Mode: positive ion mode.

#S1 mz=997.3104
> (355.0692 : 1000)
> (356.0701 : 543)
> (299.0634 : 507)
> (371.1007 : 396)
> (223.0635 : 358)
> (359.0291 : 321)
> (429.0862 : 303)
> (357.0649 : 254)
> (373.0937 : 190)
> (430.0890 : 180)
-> Reads as siloxane background ion. Estimated probability 0.95. Observed at 646 s.

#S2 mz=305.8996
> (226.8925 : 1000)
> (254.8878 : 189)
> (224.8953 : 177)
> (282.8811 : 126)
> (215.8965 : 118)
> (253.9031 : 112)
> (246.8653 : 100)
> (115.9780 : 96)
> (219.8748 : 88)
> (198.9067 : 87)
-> Reads as inorganic or metal-containing ion. Estimated probability 0.65. Observed at 750 s.

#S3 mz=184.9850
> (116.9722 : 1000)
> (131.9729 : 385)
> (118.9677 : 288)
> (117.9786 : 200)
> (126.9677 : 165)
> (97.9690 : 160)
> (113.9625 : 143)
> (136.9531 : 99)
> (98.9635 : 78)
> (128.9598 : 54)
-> Reads as inorganic or metal-containing ion. Estimated probability 0.80. Observed at 747 s.

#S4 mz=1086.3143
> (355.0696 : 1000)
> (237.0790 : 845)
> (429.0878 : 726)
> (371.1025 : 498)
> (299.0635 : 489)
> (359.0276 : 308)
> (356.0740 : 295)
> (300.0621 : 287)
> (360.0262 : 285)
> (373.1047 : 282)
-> Reads as siloxane background ion. Estimated probability 0.95. Observed at 653 s.

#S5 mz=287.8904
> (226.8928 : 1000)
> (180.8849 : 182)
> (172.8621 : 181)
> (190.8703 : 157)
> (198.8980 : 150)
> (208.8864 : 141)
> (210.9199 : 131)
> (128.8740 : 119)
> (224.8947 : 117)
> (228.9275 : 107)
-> Reads as inorganic or metal-containing ion. Estimated probability 0.65. Observed at 758 s.

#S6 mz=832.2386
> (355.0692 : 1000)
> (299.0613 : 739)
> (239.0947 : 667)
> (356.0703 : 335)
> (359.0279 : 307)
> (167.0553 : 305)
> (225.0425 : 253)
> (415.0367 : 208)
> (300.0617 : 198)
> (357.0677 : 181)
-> Reads as siloxane background ion. Estimated probability 0.95. Observed at 624 s.

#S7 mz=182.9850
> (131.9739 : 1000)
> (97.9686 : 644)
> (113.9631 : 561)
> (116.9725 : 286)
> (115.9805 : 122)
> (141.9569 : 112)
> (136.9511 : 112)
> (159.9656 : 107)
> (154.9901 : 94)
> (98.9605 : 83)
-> Reads as inorganic or metal-containing ion. Estimated probability 0.80. Observed at 753 s.

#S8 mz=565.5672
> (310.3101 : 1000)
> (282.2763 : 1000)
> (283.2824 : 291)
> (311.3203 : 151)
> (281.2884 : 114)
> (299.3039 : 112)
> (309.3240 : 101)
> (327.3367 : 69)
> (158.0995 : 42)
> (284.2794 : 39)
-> Composition C36H73N2O2+; not identified further. A better scan would help confirm this. Some main peaks are unassigned, so the spectrum may be mixed. Observed at 685 s.

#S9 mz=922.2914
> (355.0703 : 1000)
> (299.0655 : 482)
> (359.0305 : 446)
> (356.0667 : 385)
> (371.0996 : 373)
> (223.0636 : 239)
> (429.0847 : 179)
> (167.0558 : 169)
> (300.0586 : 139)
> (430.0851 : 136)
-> Reads as siloxane background ion. Estimated probability 0.95. Observed at 657 s.

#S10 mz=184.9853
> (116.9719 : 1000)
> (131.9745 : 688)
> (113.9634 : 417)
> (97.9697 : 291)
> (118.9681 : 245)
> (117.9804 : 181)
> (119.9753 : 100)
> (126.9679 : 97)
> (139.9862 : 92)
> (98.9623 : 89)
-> Reads as inorganic or metal-containing ion. Estimated probability 0.80. Observed at 748 s.

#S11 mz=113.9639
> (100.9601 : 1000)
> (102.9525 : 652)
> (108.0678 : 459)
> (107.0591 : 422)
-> Reads as inorganic or metal-containing ion. A better scan would help confirm this. Estimated probability 0.78. Observed at 747 s.

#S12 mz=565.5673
> (282.2793 : 1000) = C18H36NO+
> (310.3122 : 957)
> (311.3141 : 207)
> (299.3050 : 154) = C18H39N2O+
> (327.3380 : 153) = C20H43N2O+
> (309.3279 : 138)
> (281.2962 : 128) = C18H37N2+
> (283.2845 : 119)
> (300.3072 : 40)
> (565.5648 : 39) = C36H73N2O2+ precursor
-> Likely N-[2-(hexadecanoylamino)ethyl]octadecanamide, CCCCCCCCCCCCCCCCCC(=O)NCCNC(=O)CCCCCCCCCCCCCCC or a close isomer (C36H72N2O2, [M+H]+). Class: Fatty Acyls. A better scan would help confirm this. Estimated probability 0.74. Observed at 686 s.
Possible structures for C36H72N2O2 [M+H]+ (probability): N-[2-(hexadecanoylamino)ethyl]octadecanamide, CCCCCCCCCCCCCCCCCC(=O)NCCNC(=O)CCCCCCCCCCCCCCC: 0.74 | not listed: 0.26

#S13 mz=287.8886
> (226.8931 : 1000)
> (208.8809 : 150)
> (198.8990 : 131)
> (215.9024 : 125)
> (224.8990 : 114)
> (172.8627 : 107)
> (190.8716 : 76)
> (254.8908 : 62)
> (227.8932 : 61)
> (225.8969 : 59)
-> Reads as inorganic or metal-containing ion. Estimated probability 0.80. Observed at 754 s.

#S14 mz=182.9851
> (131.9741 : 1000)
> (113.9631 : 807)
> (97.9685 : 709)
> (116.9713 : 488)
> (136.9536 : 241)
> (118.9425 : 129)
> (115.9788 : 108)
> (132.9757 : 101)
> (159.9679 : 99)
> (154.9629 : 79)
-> Reads as inorganic or metal-containing ion. Estimated probability 0.80. Observed at 755 s.

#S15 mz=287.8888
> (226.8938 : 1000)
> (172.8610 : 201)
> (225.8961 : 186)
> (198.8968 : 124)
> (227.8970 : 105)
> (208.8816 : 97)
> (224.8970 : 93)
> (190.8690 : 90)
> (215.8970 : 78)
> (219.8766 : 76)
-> Reads as inorganic or metal-containing ion. Estimated probability 0.80. Observed at 755 s.

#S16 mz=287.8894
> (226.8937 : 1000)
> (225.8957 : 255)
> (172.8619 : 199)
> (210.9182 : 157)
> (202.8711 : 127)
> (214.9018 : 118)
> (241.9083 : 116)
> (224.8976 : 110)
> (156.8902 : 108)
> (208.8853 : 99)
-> Reads as inorganic or metal-containing ion. Estimated probability 0.65. Observed at 767 s.

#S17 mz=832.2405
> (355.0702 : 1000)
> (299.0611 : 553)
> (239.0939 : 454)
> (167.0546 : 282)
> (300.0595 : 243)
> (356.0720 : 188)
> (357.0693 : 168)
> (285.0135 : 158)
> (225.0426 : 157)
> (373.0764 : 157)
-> Reads as siloxane background ion. Estimated probability 0.95. Observed at 739 s.

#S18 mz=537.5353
> (282.2799 : 1000) = C18H36NO+
> (283.2838 : 161)
> (281.2954 : 154) = C18H37N2+
> (299.3056 : 144) = C18H39N2O+
> (284.2835 : 31)
-> Tentatively N-[2-(hexadecanoylamino)ethyl]hexadecanamide, CCCCCCCCCCCCCCCC(=O)NCCNC(=O)CCCCCCCCCCCCCCC or a related isomer (C34H68N2O2, [M+H]+). Class: Fatty Acyls. Estimated probability 0.68. Observed at 626 s.
Possible structures for C34H68N2O2 [M+H]+ (probability): N-[2-(hexadecanoylamino)ethyl]hexadecanamide, CCCCCCCCCCCCCCCC(=O)NCCNC(=O)CCCCCCCCCCCCCCC: 0.68 | not listed: 0.32

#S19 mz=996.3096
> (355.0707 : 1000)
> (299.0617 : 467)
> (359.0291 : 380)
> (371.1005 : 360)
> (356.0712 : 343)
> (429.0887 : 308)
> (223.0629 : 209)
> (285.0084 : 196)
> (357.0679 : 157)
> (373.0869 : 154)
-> Reads as siloxane background ion. Estimated probability 0.95. Observed at 652 s.

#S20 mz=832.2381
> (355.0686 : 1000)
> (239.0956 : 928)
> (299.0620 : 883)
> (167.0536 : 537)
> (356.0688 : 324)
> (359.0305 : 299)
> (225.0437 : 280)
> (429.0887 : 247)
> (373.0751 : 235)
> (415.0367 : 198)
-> Reads as siloxane background ion. Estimated probability 0.95. Observed at 805 s.

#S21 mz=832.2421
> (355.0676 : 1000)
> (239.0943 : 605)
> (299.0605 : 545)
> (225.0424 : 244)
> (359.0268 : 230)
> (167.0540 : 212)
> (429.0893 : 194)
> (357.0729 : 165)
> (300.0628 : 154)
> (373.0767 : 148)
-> Reads as siloxane background ion. Estimated probability 0.95. Observed at 774 s.

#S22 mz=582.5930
> (282.2783 : 1000) = C18H36NO+
> (299.3062 : 339) = C18H39N2O+
> (281.2948 : 248) = C18H37N2+
> (283.2816 : 196)
> (300.3104 : 94)
> (537.5300 : 39)
> (284.2892 : 31)
-> C36H76N3O2+; most likely C36H72N2O2 as [M+NH4]+. No structure assigned. Estimated probability 0.70. Observed at 627 s.
Possible structures for C36H72N2O2 [M+NH4]+ (probability): N-[2-(hexadecanoylamino)ethyl]octadecanamide, CCCCCCCCCCCCCCCCCC(=O)NCCNC(=O)CCCCCCCCCCCCCCC: 0.48 | not listed: 0.52

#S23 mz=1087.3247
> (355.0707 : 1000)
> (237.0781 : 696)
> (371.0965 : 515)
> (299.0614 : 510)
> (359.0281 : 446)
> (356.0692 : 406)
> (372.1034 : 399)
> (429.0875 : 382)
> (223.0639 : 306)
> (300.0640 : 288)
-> Reads as siloxane background ion. Estimated probability 0.95. Observed at 645 s.

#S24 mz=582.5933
> (282.2794 : 1000) = C18H36NO+
> (299.3072 : 286)
> (281.2961 : 215) = C18H37N2+
> (283.2838 : 182)
> (300.3087 : 81)
> (537.5473 : 49)
-> Likely N-[2-(hexadecanoylamino)ethyl]octadecanamide, CCCCCCCCCCCCCCCCCC(=O)NCCNC(=O)CCCCCCCCCCCCCCC or a close isomer (C36H72N2O2, [M+NH4]+). Estimated probability 0.70. Observed at 626 s.
Possible structures for C36H72N2O2 [M+NH4]+ (probability): N-[2-(hexadecanoylamino)ethyl]octadecanamide, CCCCCCCCCCCCCCCCCC(=O)NCCNC(=O)CCCCCCCCCCCCCCC: 0.70 | not listed: 0.30

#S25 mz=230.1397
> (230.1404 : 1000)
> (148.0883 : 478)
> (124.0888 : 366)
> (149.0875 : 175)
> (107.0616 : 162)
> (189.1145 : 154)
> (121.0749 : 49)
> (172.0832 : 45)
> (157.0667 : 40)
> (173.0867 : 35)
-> Composition C12H16N5+; not identified further. A better scan would help confirm this. Observed at 738 s.

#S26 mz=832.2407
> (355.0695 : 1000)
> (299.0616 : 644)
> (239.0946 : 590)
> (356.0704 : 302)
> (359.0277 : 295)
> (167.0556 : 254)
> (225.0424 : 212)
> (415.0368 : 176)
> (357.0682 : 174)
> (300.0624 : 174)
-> Reads as siloxane background ion. Estimated probability 0.95. Observed at 626 s.

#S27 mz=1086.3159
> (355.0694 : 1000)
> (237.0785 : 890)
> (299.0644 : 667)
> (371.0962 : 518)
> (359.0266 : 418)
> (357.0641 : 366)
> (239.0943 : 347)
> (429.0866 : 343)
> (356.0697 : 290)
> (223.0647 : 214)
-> Reads as siloxane background ion. A better scan would help confirm this. Estimated probability 0.93. Observed at 652 s.

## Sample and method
Mass spectrometer: maXis
Method: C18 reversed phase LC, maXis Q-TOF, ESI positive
Material: standard mix: sulfamethazine, sulfamethizole, sulfachloropyridazine, sulfadimethoxine, amitriptyline, coumarin
Extract: methanol (100%)
Run type: standard
Study: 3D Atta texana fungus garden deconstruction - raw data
